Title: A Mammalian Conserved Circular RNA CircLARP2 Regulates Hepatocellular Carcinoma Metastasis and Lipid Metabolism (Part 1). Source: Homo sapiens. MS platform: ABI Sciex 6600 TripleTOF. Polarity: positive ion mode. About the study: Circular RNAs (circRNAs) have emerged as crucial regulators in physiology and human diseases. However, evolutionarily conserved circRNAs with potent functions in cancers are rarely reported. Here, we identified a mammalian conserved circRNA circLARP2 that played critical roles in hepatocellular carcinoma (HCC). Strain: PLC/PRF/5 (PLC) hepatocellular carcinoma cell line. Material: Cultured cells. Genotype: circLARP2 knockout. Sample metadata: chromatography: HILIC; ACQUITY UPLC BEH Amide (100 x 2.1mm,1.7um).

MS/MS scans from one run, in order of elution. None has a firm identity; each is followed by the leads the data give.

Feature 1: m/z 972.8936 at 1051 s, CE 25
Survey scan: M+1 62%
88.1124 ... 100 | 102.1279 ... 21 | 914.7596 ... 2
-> Best ion formula, uncertain: C62H118NO6+.

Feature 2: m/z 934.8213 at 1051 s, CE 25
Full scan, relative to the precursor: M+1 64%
81.0703 ... 31 <C6H9+> | 83.0860 ... 42 <C6H11+> | 85.1015 ... 21 <C6H13+> | 95.0858 ... 28 <C7H11+> | 97.1014 ... 45 <C7H13+> |
102.1279 ... 54 | 109.1012 ... 19 <C8H13+> | 111.1170 ... 23 <C8H15+> | 121.1011 ... 15 <C9H13+> | 311.2361 ... 12 |
589.5542 ... 84 <C39H73O3+> | 635.5373 ... 18 | 649.5177 ... 14 <C43H69O4+> | 651.5325 ... 100
-> Composition C61H108NO5+; not identified further. Class: Glycerolipids.

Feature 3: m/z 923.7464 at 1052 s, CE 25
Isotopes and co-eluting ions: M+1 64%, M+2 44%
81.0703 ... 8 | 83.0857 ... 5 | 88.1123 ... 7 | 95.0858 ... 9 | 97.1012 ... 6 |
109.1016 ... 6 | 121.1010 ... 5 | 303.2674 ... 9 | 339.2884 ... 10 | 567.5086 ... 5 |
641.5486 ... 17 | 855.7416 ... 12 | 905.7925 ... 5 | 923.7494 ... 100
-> Best ion formula, uncertain: C57H104KO6+. This ion alone may not settle the call.

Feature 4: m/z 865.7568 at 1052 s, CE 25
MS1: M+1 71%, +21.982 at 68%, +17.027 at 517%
81.0704 ... 8 <C6H9+> | 85.1016 ... 38 <C6H13+> | 95.0858 ... 11 <C7H11+> | 109.1014 ... 8 <C8H13+> | 213.1637 ... 10 <C16H21+> |
227.1788 ... 17 <C17H23+> | 269.2258 ... 18 <C20H29+> | 283.2420 ... 9 <C21H31+> | 293.2256 ... 43 <C22H29+> | 311.2361 ... 100 |
313.2739 ... 13 <C19H37O3+> | 537.5233 ... 70 <C35H69O3+> | 609.5228 ... 15 <C39H70NaO3+> | 865.7607 ... 71 <C55H102NaO5+ precursor>
-> Best ion formula, uncertain: C55H102NaO5+. This ion alone may not settle the call.

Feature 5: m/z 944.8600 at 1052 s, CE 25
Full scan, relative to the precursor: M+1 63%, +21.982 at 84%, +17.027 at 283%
81.0703 ... 20 <C6H9+> | 83.0857 ... 15 <C6H11+> | 85.1017 ... 10 <C6H13+> | 95.0858 ... 27 <C7H11+> | 97.1013 ... 10 <C7H13+> |
109.1014 ... 15 <C8H13+> | 121.1010 ... 14 <C9H13+> | 135.1169 ... 9 <C10H15+> | 184.0733 ... 9 | 265.2510 ... 12 |
577.5186 ... 63 <C37H69O4+> | 578.5214 ... 100 | 603.5333 ... 22 <C39H71O4+> | 604.5368 ... 47
-> Best ion formula, uncertain: C60H114NO6+. Class: Glycerolipids. A better scan would help confirm this.

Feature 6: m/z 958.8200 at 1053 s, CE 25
79.0548 ... 16 <C6H7+> | 81.0702 ... 15 <C6H9+> | 88.1126 ... 19 | 91.0545 ... 15 <C7H7+> | 93.0700 ... 17 <C7H9+> |
95.0857 ... 22 <C7H11+> | 107.0854 ... 11 <C8H11+> | 109.1012 ... 13 <C8H13+> | 119.0854 ... 12 <C9H11+> | 121.1014 ... 14 <C9H13+> |
673.5170 ... 45 | 675.5316 ... 26 | 676.5381 ... 11 | 701.5486 ... 100 <C47H73O4+>
-> Best ion formula, uncertain: C63H108NO5+.

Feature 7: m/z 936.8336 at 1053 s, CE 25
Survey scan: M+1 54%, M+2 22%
81.0703 ... 21 <C6H9+> | 83.0860 ... 20 <C6H11+> | 85.1014 ... 13 <C6H13+> | 95.0857 ... 17 <C7H11+> | 97.1013 ... 19 <C7H13+> |
102.1279 ... 100 | 103.1316 ... 20 | 109.1011 ... 12 <C8H13+> | 111.1167 ... 11 <C8H15+> | 590.5546 ... 11 |
591.5616 ... 15 | 651.5325 ... 13 | 652.5379 ... 25 | 653.5395 ... 23 <C42H71NO4+•>
-> Best ion formula, uncertain: C61H110NO5+. A better scan would help confirm this.

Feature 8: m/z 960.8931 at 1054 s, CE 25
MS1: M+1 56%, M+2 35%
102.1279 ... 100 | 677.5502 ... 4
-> Best ion formula, uncertain: C61H118NO6+.
